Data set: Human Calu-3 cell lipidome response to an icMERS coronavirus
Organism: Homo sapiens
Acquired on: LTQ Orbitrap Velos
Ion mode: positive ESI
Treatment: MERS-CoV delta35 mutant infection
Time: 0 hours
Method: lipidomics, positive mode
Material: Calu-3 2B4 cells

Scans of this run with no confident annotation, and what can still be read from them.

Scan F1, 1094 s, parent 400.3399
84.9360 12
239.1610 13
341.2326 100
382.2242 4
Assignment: Ion formula probably C23H46NO4+. Some main peaks are unassigned, so the spectrum may be mixed.

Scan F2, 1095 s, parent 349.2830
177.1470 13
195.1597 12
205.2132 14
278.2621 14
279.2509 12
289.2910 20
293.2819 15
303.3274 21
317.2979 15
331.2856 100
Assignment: Composition C21H37N2O2+; not identified further. This scan alone may not settle the call. Some main peaks are unassigned, so the spectrum may be mixed.

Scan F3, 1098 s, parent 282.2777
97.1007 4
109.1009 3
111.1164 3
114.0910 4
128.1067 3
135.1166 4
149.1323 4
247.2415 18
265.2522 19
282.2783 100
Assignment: Tentatively the lipid FA 18:1 amide (C18H35NO, [M+H]+).
Assigned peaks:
- m/z 282.2783 C18H36NO+ (precursor)
- m/z 265.2522 C18H33O+
- m/z 247.2415 C18H31+
- m/z 149.1323 C11H17+
- m/z 135.1166 C10H15+
- m/z 128.1067 C7H14NO+
- m/z 114.0910 C6H12NO+
- m/z 111.1164 C8H15+
- m/z 109.1009 C8H13+
- m/z 97.1007 C7H13+

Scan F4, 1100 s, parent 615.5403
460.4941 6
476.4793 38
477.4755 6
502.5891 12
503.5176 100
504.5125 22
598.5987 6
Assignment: Candidate ion formulas, none certain: C39H71N2O3+, score 0.27. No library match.

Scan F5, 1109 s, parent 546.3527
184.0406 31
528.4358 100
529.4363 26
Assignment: Composition C28H53NO7P+; not identified further. This scan alone may not settle the call. Some main peaks are unassigned, so the spectrum may be mixed.

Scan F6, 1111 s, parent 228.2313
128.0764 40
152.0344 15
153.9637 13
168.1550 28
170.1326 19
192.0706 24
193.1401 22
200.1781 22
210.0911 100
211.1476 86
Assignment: Ion formula probably C14H30NO+. This scan alone may not settle the call. Some main peaks are unassigned, so the spectrum may be mixed.

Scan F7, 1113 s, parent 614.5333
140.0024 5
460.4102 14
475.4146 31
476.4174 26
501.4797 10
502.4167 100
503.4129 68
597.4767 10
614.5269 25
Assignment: Reads as inorganic or metal-containing ion. This scan alone may not settle the call.

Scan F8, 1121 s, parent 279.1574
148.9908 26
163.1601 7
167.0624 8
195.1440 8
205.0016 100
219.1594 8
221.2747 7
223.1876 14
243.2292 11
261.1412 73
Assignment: Composition C16H23O4+; not identified further. This scan alone may not settle the call. Some main peaks are unassigned, so the spectrum may be mixed.

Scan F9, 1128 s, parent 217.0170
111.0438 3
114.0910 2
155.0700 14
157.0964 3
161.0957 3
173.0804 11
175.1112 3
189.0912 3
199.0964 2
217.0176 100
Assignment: By mass alone: 111.0438 C6H7O2+. No confident formula. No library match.

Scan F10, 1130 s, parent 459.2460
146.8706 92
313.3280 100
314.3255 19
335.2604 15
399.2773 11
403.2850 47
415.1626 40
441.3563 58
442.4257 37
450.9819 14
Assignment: Ion formula probably C21H41NaO7P+. This scan alone may not settle the call.

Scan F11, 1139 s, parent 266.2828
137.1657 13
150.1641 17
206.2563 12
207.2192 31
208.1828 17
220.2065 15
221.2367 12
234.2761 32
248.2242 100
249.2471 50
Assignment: Ion formula probably C18H36N+. Some main peaks are unassigned, so the spectrum may be mixed.

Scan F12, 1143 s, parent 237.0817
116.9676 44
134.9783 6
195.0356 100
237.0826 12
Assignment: Likely calcium adduct ion: CaC8H21O3S+.

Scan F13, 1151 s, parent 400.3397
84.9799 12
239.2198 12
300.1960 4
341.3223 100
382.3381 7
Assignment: Composition C23H46NO4+; not identified further. This scan alone may not settle the call. Some main peaks are unassigned, so the spectrum may be mixed.

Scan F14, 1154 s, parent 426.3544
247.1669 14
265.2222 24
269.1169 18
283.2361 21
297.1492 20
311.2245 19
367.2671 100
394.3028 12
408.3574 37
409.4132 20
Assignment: Ion formula probably C25H48NO4+. This scan alone may not settle the call. Some main peaks are unassigned, so the spectrum may be mixed.

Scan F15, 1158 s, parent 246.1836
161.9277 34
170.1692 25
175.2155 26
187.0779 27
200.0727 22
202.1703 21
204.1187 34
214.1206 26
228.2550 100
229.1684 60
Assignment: Ion formula probably C16H24NO+. Some main peaks are unassigned, so the spectrum may be mixed.
